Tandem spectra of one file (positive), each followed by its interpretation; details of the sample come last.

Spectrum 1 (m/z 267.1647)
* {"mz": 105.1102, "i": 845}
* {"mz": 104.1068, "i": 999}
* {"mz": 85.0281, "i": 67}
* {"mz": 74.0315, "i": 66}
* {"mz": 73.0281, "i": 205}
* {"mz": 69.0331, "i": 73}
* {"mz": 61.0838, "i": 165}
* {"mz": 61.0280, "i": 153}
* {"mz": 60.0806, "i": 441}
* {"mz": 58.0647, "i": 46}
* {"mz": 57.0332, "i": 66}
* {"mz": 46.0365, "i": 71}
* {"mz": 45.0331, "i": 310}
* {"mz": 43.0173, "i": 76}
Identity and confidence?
Small ions: 104.1068 C5H14NO+, 61.0280 C2H5O2+, 60.0806 C3H10N+, 57.0332 C3H5O+, 45.0331 C2H5O+, 43.0173 C2H3O+. Commonly read as 104.1068 (choline), though other structures fit. Observed at 1387 s.

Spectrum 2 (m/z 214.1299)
* {"mz": 170.0656, "i": 383}
* {"mz": 155.0808, "i": 896} <C7H11N2O2+ (CH5N3 lost)>
* {"mz": 127.0866, "i": 232} <C6H11N2O+ (C2H5N3O lost)>
* {"mz": 125.0084, "i": 891}
* {"mz": 113.0341, "i": 140} <C4H5N2O2+ (C4H11N3 lost)>
* {"mz": 98.0599, "i": 232} <C5H8NO+ (C3H8N4O lost)>
* {"mz": 90.0910, "i": 999} <C4H12NO+ (C4H4N4O lost)>
* {"mz": 85.0387, "i": 184} <C3H5N2O+ (C5H11N3O lost)>
* {"mz": 72.0805, "i": 490} <C4H10N+ (C4H6N4O2 lost)>
* {"mz": 60.0538, "i": 246}
* {"mz": 59.0498, "i": 275} <C3H7O+ (C5H9N5O lost)>
* {"mz": 58.0646, "i": 149} <C3H8N+ (C5H8N4O2 lost)>
* {"mz": 46.0644, "i": 151} <C2H8N+ (C6H8N4O2 lost)>
* {"mz": 41.0380, "i": 297} <C3H5+ (C5H11N5O2 lost)>
Identity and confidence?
C8H16N5O2+; most likely C8H15N5O2 as [M+H]+. No structure assigned. This scan alone may not settle the call. (p = 0.93). Observed at 1619 s.
Possible structures for C8H15N5O2 [M+H]+ (probability): 0.39 2-[3-[(2S)-3,6-dioxopiperazin-2-yl]propyl]guanidine, NC(N)=NCCCC1NC(=O)CNC1=O; 0.03 CC1(C)C(=O)NC(=O)N1CCN=C(N)N; 0.03 CN1C(=O)CNC(=O)C1CCN=C(N)N (in silico); 0.55 not listed

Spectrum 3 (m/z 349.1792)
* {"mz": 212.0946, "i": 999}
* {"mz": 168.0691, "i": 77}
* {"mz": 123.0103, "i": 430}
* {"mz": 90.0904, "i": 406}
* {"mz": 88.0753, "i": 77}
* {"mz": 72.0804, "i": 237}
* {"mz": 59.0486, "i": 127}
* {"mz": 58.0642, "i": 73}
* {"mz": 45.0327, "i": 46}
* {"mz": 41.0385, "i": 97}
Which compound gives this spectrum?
Small ions: 90.0904 C4H12NO+, 88.0753 C4H10NO+, 72.0804 C4H10N+, 59.0486 C3H7O+, 58.0642 C3H8N+, 41.0385 C3H5+. Ranked ion formulas (unconfirmed): C15H29N2O5S+ 0.43. Observed at 1720 s.

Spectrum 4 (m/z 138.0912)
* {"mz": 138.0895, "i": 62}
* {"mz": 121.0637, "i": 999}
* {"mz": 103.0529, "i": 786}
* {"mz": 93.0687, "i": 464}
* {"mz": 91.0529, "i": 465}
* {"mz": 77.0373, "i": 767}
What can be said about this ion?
The ion is C8H12NO+. This scan alone may not settle the call. Observed at 1778 s.

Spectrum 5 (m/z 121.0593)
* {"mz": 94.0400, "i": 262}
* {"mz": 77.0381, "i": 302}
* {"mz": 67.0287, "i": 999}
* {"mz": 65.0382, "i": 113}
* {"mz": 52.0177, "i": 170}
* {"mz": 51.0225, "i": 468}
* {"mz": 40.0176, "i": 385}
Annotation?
No confident match or formula. Observed at 1839 s.

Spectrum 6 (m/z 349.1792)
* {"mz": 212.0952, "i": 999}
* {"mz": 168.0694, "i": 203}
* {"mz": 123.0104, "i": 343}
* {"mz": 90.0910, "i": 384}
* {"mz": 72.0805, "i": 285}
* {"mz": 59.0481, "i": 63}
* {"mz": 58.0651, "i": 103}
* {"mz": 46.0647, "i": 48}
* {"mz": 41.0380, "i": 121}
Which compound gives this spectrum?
Small ions: 90.0910 C4H12NO+, 72.0805 C4H10N+, 58.0651 C3H8N+, 41.0380 C3H5+. Observed at 1856 s.

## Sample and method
Organism: Mus musculus
MS platform: Agilent 6545 series quadrupole
Preparation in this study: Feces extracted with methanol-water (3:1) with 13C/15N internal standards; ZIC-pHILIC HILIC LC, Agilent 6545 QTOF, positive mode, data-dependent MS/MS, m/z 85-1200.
Time: day 9
Mouse group: A
Strain: C57BL/6
Material: feces
Study: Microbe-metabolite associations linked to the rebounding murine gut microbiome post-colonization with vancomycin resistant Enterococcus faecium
